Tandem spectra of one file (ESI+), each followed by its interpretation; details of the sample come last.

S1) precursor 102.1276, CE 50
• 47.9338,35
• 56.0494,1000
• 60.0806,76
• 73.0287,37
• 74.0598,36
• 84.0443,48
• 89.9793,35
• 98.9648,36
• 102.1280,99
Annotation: Composition C6H16N+; not identified further. The spectrum may be mixed. Elutes at 1116 s.

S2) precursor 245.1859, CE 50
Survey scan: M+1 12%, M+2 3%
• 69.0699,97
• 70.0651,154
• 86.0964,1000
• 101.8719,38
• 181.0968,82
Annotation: Tentatively H-Leu-Ile-OH, CCC(C)C(NC(=O)C(N)CC(C)C)C(=O)O or a related isomer (C12H24N2O3, [M+H]+). Class: Carboxylic acids and derivatives. Estimated probability 0.58. Elutes at 1116 s.

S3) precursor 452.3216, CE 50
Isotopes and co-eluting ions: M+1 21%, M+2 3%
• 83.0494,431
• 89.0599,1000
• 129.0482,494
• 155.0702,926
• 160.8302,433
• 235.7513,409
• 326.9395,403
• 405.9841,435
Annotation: Tentatively Bis[2-(2-butoxyethoxy)ethyl] hexandioate, CCCCOCCOCCOC(=O)CCCCC(=O)OCCOCCOCCCC or a related isomer (C22H42O8, [M+NH4]+). Estimated probability 0.61. Elutes at 1116 s.
Ranked candidates for C22H42O8 [M+NH4]+: 27% Bis[2-(2-butoxyethoxy)ethyl] hexandioate, CCCCOCCOCCOC(=O)CCCCC(=O)OCCOCCOCCCC | 73% something else

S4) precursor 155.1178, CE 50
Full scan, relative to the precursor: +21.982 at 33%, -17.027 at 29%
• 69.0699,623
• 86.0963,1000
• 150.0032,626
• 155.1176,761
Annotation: C8H15N2O+; most likely C8H14N2O as [M+H]+. No structure assigned. Estimated probability 0.80. Elutes at 1117 s.

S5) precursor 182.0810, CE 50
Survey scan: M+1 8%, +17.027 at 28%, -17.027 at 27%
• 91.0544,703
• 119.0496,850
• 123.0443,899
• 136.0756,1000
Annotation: Precursor loses CH2O2 to 136.0756. Tentatively Tyrosine, NC(Cc1ccc(O)cc1)C(=O)O or a related isomer (C9H11NO3, [M+H]+). Estimated probability 0.64. Elutes at 1117 s.
Ranked candidates for C9H11NO3 [M+H]+: 43% Tyrosine, NC(Cc1ccc(O)cc1)C(=O)O | 5% 3-Hydroxyphenylalanine, NC(Cc1cccc(O)c1)C(=O)O | 3% o-Tyrosine, NC(Cc1ccccc1O)C(=O)O | 49% something else

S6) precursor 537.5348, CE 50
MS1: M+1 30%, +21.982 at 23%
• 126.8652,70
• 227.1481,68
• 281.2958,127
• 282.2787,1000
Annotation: Tentatively N-[2-(hexadecanoylamino)ethyl]hexadecanamide, CCCCCCCCCCCCCCCC(=O)NCCNC(=O)CCCCCCCCCCCCCCC or a related isomer (C34H68N2O2, [M+H]+). Estimated probability 0.53. Elutes at 1118 s.
Ranked candidates for C34H68N2O2 [M+H]+: 53% N-[2-(hexadecanoylamino)ethyl]hexadecanamide, CCCCCCCCCCCCCCCC(=O)NCCNC(=O)CCCCCCCCCCCCCCC | 9% 2-hexyl-N-[2-(2-hexyldecanoylamino)ethyl]decanamide, CCCCCCCCC(CCCCCC)C(=O)NCCNC(=O)C(CCCCCC)CCCCCCCC | 38% something else

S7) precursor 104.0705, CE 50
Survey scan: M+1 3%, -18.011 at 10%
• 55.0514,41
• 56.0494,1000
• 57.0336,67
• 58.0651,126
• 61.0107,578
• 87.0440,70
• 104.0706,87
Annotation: Precursor loses CH2O2 to 58.0651. C4H10NO2+; most likely C4H9NO2 as [M+H]+. No structure assigned. Estimated probability 0.86. Elutes at 1118 s.
Ranked candidates for C4H9NO2 [M+H]+: 11% (3-aminooxetan-3-yl)methanol, NC1(CO)COC1 | 89% something else

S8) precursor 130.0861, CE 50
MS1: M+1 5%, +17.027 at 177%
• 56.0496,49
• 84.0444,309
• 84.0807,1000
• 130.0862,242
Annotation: Precursor loses CH2O2 to 84.0807, C2H6O to 84.0444. [M+H]+ of C6H11NO2; best candidate, uncertain: Pipecolic acid, O=C(O)C1CCCCN1. Estimated probability 0.70. Elutes at 1118 s.
Ranked candidates for C6H11NO2 [M+H]+: 70% Pipecolic acid, O=C(O)C1CCCCN1 | 30% something else

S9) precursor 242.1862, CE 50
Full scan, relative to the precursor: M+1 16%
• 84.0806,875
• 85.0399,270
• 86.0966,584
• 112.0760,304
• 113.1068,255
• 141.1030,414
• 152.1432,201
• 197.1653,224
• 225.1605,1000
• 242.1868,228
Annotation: Precursor loses NH3 to 225.1605, CH3NO to 197.1653. C12H24N3O2+; most likely C12H23N3O2 as [M+H]+. No structure assigned. Estimated probability 0.74. Elutes at 1118 s.
Ranked candidates for C12H23N3O2 [M+H]+: 34% 3-(4-aminobutyl)-6-(2-methylpropyl)piperazine-2,5-dione, CC(C)CC1NC(=O)C(CCCCN)NC1=O | 12% 3-(4-aminobutyl)-6-[(2S)-butan-2-yl]piperazine-2,5-dione, CCC(C)C1NC(=O)C(CCCCN)NC1=O (in silico) | 54% something else

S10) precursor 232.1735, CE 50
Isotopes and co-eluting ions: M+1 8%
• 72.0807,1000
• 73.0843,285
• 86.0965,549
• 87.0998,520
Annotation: Tentatively ValylIsoleucine, CCC(C)C(NC(=O)C(N)C(C)C)C(=O)O or a related isomer (C11H22N2O3, [M+H]+). Class: Carboxylic acids and derivatives. What was isolated is the M+1 isotope of that ion. Estimated probability 0.51. Elutes at 1118 s.

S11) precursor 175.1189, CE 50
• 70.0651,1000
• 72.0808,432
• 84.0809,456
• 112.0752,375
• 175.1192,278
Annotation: Likely Arginine, NC(N)=NCCCC(N)C(=O)O (C6H14N4O2, [M+H]+). Estimated probability 0.74. The spectrum may be mixed. Elutes at 1118 s.
Ranked candidates for C6H14N4O2 [M+H]+: 74% Arginine, NC(N)=NCCCC(N)C(=O)O | 26% something else

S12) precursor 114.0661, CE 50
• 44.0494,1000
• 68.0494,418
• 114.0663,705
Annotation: [M+H]+ of C4H7N3O; best candidate, uncertain: Creatinine, CN1CC(=O)NC1=N. Estimated probability 0.51. The spectrum may be mixed. Elutes at 1118 s.
Ranked candidates for C4H7N3O [M+H]+: 51% Creatinine, CN1CC(=O)NC1=N | 49% something else

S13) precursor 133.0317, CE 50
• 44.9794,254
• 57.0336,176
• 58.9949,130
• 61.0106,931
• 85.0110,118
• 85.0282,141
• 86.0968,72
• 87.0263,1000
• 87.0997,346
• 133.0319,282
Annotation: Precursor loses CH2O2 to 87.0263. C5H9O2S+; most likely C5H8O2S as [M+H]+. No structure assigned. Estimated probability 0.73. The spectrum may be mixed. Elutes at 1119 s.
Ranked candidates for C5H8O2S [M+H]+: 19% 3-methylsulfanyloxolan-2-one, CSC1CCOC1=O | 81% something else

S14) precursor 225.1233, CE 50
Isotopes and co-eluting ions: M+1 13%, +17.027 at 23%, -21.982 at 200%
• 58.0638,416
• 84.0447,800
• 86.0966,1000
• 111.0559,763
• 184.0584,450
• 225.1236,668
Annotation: Ion formula probably C11H17N2O3+. Estimated probability 0.90. Elutes at 1119 s.
Ranked candidates for C11H16N2O3 [M+H]+: 10% 2-ethyl-2-(4-methyl-6-oxopyrimidin-1-yl)butanoic acid, CCC(CC)(C(=O)O)n1cnc(C)cc1=O | 90% something else

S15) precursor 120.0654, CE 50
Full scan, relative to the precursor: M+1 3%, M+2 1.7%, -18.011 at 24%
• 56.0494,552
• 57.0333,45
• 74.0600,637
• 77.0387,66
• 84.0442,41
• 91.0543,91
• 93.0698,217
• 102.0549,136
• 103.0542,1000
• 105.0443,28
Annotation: Precursor loses H2O to 102.0549, CH2O2 to 74.0600, CH2O2 + H2O to 56.0494. Composition C4H10NO3+; not identified further. Estimated probability 1.00. Elutes at 1120 s.

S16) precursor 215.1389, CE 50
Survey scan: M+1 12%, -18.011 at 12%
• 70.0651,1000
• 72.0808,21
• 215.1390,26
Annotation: Likely H-Pro-Val-OH, CC(C)C(NC(=O)C1CCCN1)C(=O)O or a close isomer (C10H18N2O3, [M+H]+). Class: Carboxylic acids and derivatives. Estimated probability 0.78. Elutes at 1120 s.
Ranked candidates for C10H18N2O3 [M+H]+: 78% H-Pro-Val-OH, CC(C)C(NC(=O)C1CCCN1)C(=O)O | 22% something else

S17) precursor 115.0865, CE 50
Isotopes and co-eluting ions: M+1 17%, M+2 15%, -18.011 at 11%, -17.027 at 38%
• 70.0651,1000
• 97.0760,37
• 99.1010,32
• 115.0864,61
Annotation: Precursor loses CH3NO to 70.0651. Composition C5H11N2O+; not identified further. Estimated probability 1.00. Elutes at 1120 s.
Ranked candidates: 30% Ornithine, NCCCC(N)C(=O)O as [M+H-H2O]+ | 5% prolinamide, NC(=O)C1CCCN1 as [M+H]+ | 65% something else

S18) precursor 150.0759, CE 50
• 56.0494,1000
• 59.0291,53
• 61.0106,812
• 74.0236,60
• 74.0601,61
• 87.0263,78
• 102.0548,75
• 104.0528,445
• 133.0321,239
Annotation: C5H12NO4+; most likely C5H11NO4 as [M+H]+. No structure assigned. Much of the strong signal is not assigned to this ion. The spectrum may be mixed. Elutes at 1120 s.

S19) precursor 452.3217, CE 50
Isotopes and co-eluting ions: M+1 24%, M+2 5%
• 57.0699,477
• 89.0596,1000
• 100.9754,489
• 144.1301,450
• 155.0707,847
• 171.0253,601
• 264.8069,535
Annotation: [M+NH4]+ of C22H42O8; best candidate, uncertain: Bis[2-(2-butoxyethoxy)ethyl] hexandioate, CCCCOCCOCCOC(=O)CCCCC(=O)OCCOCCOCCCC. This scan alone may not settle the call. Estimated probability 0.63. Elutes at 1121 s.
Ranked candidates for C22H42O8 [M+NH4]+: 63% Bis[2-(2-butoxyethoxy)ethyl] hexandioate, CCCCOCCOCCOC(=O)CCCCC(=O)OCCOCCOCCCC | 8% CCCCCCCCCCCC(=O)OCC(O)C1OCC(OCCO)C1OCCO | 3% bis[2-(2-butoxyethoxy)ethyl] 2,3-dimethylbutanedioate, CCCCOCCOCCOC(=O)C(C)C(C)C(=O)OCCOCCOCCCC | 26% something else

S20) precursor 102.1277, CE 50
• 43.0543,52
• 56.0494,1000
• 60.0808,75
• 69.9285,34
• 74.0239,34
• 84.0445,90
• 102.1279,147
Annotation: Composition C6H16N+; not identified further. The spectrum may be mixed. Elutes at 1121 s.

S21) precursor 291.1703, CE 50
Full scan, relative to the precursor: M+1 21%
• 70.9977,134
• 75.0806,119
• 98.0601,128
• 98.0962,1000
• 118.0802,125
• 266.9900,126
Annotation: C16H23N2O3+; most likely C16H22N2O3 as [M+H]+. No structure assigned. Estimated probability 0.74. Elutes at 1121 s.
Ranked candidates for C16H22N2O3 [M+H]+: 49% ethyl piperidinoacetylaminobenzoate, CCOC(=O)c1ccc(NC(=O)CN2CCCCC2)cc1 | 51% something else

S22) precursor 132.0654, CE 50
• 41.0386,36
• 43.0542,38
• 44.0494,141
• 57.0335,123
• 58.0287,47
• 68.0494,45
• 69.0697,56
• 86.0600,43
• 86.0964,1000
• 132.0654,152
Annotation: Composition C5H10NO3+; not identified further. Much of the strong signal is not assigned to this ion. The spectrum may be mixed. Elutes at 1122 s.

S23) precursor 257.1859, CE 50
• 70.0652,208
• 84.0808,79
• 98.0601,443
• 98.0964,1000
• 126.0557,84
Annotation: Ion formula probably C13H25N2O3+. Estimated probability 0.83. The spectrum may be mixed. Elutes at 1122 s.

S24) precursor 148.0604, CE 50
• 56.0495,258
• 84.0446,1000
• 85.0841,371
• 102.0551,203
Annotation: Precursor loses CH2O2 + H2O to 84.0446. [M+H]+ of C5H9NO4; best candidate, uncertain: glutamic acid, NC(CCC(=O)O)C(=O)O. Estimated probability 0.63. The spectrum may be mixed. Elutes at 1122 s.
Ranked candidates for C5H9NO4 [M+H]+: 63% glutamic acid, NC(CCC(=O)O)C(=O)O | 37% something else

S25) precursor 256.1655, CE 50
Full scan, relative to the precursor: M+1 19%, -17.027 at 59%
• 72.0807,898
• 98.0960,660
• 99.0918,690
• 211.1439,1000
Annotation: Precursor loses CH3NO to 211.1439. Composition C12H22N3O3+; not identified further. This scan alone may not settle the call. Estimated probability 0.97. Elutes at 1122 s.

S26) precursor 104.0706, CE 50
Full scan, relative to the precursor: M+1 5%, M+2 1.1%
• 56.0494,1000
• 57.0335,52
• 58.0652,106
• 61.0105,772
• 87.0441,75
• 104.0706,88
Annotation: Precursor loses CH2O2 to 58.0652. C4H10NO2+; most likely C4H9NO2 as [M+H]+. No structure assigned. Estimated probability 0.86. Elutes at 1123 s.
Ranked candidates for C4H9NO2 [M+H]+: 11% (3-aminooxetan-3-yl)methanol, NC1(CO)COC1 | 89% something else

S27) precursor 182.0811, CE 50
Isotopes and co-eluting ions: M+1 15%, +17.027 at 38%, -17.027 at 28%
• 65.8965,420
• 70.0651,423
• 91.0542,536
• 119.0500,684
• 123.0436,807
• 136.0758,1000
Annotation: Precursor loses CH2O2 to 136.0758. Likely Tyrosine, NC(Cc1ccc(O)cc1)C(=O)O (C9H11NO3, [M+H]+). Estimated probability 0.89. Elutes at 1123 s.
Ranked candidates for C9H11NO3 [M+H]+: 89% Tyrosine, NC(Cc1ccc(O)cc1)C(=O)O | 11% something else

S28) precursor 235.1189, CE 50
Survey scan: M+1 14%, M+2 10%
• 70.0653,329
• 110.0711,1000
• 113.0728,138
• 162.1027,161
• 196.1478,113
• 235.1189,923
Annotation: [M+H]+ of C11H14N4O2; best candidate, uncertain: Cyclo(his-pro), O=C1C(Cc2cnc[nH]2)N=C(O)C2CCCN12. Estimated probability 0.63. Elutes at 1123 s.
Ranked candidates for C11H14N4O2 [M+H]+: 63% Cyclo(his-pro), O=C1C(Cc2cnc[nH]2)N=C(O)C2CCCN12 | 37% something else

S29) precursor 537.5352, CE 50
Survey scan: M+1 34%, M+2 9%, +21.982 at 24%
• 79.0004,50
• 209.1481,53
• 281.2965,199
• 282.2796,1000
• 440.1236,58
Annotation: C34H69N2O2+; most likely C34H68N2O2 as [M+H]+. No structure assigned. Estimated probability 0.82. Elutes at 1123 s.
Ranked candidates for C34H68N2O2 [M+H]+: 47% N-[2-(hexadecanoylamino)ethyl]hexadecanamide, CCCCCCCCCCCCCCCC(=O)NCCNC(=O)CCCCCCCCCCCCCCC | 7% 2-hexyl-N-[2-(2-hexyldecanoylamino)ethyl]decanamide, CCCCCCCCC(CCCCCC)C(=O)NCCNC(=O)C(CCCCCC)CCCCCCCC | 46% something else

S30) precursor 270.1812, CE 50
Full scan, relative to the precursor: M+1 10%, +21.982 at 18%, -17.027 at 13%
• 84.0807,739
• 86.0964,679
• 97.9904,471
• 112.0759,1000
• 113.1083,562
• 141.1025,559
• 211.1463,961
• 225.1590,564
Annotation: Precursor loses CH3NO to 225.1590. Ion formula probably C13H24N3O3+. Estimated probability 0.58. Elutes at 1123 s.

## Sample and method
Source: Escherichia coli
Instrument: Thermo Orbitrap Exploris 240
Time: 0 h
Strain: clinical isolate
Dose: 4x MIC
Material: culture supernatant
Title: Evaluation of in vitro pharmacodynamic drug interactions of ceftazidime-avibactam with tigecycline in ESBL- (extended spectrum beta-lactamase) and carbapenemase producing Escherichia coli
